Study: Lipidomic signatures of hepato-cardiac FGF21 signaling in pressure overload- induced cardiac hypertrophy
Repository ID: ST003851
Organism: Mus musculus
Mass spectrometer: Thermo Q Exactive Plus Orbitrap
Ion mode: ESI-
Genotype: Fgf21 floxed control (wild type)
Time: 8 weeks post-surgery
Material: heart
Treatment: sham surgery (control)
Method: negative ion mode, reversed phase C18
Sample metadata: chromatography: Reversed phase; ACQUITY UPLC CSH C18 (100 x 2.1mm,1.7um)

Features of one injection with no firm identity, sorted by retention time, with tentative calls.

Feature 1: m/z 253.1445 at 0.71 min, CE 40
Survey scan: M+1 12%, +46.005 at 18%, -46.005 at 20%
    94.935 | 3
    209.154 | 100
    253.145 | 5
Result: Ion formula probably C14H21O4-. This ion alone may not settle the call.
Fragment ions: 209.154 = C13H21O2- (CO2 lost); 253.145 = precursor

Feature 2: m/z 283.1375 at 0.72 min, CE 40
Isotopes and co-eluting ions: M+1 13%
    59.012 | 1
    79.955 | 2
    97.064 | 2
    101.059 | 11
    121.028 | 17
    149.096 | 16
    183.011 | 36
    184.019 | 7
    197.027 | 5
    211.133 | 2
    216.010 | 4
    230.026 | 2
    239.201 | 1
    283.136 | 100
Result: C15H23O3S-; most likely C15H24O3S as [M-H]-. No structure assigned.
Fragment ions: 149.096 = C10H13O-; 183.011 = C8H7O3S-; 184.019 = C8H8O3S-•; 197.027 = C9H9O3S- (C6H14 lost); 211.133 = C12H19O3- (C3H4S lost); 283.136 = precursor
Candidates for C15H24O3S [M-H]-, with the chance of each: 4-nonylbenzenesulfonic acid, CCCCCCCCCc1ccc(S(=O)(=O)O)cc1 22%; not listed 78%

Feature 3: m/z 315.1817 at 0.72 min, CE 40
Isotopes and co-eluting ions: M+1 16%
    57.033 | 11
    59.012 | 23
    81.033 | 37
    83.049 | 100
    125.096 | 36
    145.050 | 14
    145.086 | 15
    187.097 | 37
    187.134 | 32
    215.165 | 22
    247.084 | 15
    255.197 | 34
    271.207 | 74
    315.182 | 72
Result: Ion formula probably C16H27O6-.

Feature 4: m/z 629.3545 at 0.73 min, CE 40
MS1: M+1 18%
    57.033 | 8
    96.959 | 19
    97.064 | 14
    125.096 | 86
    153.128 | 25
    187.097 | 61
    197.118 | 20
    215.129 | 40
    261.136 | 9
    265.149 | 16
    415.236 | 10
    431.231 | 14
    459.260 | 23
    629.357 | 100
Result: Formula candidates: C27H58N4O6PS2- (91% of fragment height).

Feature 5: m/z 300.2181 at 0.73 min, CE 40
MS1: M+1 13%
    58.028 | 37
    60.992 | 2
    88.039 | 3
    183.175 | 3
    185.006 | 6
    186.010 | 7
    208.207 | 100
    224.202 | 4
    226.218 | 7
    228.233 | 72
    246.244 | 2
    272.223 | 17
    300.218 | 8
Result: Ion formula probably C16H30NO4-.
Fragment ions: 208.207 = C14H26N- (C2H4O4 lost); 226.218 = C14H28NO- (C2H2O3 lost); 228.233 = C14H30NO- (C2O3 lost); 272.223 = C15H30NO3- (CO lost); 300.218 = precursor

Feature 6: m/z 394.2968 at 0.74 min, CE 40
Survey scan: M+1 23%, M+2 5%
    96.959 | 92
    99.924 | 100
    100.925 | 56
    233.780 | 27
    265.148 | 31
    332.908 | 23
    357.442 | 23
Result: Ion formula probably C23H40NO4-. Much of the strong signal is not assigned to this ion.

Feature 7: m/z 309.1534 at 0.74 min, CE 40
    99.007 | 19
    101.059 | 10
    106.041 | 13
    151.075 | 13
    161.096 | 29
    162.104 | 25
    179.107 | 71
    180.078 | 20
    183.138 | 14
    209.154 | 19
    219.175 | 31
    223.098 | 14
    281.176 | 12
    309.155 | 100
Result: No annotation. The spectrum may be mixed.

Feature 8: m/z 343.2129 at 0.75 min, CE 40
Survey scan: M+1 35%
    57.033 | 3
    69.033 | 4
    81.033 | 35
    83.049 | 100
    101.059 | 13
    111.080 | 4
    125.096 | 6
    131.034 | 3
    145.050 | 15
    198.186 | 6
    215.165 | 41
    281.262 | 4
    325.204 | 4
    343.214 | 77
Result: Ion formula probably C18H31O6-. This spectrum alone may not be enough to confirm it.

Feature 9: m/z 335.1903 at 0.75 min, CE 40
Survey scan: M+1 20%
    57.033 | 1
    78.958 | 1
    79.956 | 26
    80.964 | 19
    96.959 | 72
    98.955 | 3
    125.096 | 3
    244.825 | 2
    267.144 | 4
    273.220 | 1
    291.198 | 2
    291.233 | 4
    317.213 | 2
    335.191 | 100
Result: Ion formula probably C16H31O5S-. This ion alone may not settle the call.

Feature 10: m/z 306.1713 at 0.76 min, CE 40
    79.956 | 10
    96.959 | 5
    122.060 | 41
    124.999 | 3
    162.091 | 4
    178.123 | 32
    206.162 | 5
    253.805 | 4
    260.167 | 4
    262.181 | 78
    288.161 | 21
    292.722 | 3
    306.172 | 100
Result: C17H24NO4-; most likely C17H25NO4 as [M-H]-. No structure assigned.
Fragment ions: 178.123 = C11H16NO-; 262.181 = C16H24NO2- (CO2 lost); 288.161 = C17H22NO3- (H2O lost); 306.172 = precursor

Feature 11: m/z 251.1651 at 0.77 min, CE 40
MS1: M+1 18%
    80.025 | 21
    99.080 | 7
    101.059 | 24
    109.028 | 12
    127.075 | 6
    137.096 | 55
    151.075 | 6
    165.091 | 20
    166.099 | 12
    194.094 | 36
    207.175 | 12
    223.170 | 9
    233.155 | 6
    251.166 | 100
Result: Losses from the precursor: H2O to 233.155, CO to 223.170, CO2 to 207.175.

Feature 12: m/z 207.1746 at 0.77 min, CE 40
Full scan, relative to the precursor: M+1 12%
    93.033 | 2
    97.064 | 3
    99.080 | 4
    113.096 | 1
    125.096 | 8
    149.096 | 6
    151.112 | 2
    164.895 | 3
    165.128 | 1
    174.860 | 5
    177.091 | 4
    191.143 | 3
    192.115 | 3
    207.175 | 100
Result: Losses from the precursor: C3H6 to 165.128, C4H8 to 151.112.

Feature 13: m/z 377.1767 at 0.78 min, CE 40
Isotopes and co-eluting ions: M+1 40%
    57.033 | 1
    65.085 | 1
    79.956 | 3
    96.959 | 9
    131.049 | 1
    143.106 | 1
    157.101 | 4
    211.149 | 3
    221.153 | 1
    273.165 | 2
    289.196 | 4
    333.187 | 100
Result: Ion formula probably C24H25O4-.

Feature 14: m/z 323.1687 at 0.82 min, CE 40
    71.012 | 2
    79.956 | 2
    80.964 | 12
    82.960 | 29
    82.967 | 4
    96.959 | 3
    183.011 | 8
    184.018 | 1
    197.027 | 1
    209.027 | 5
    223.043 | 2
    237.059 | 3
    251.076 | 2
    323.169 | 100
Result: Ion formula probably C18H27O3S-. This spectrum alone may not be enough to confirm it.

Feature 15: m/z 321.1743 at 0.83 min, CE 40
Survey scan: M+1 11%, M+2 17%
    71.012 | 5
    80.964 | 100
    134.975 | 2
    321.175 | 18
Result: Ion formula C15H29O5S-; adduct and structure open. This ion alone may not settle the call. Much of the strong signal is not assigned to this ion.
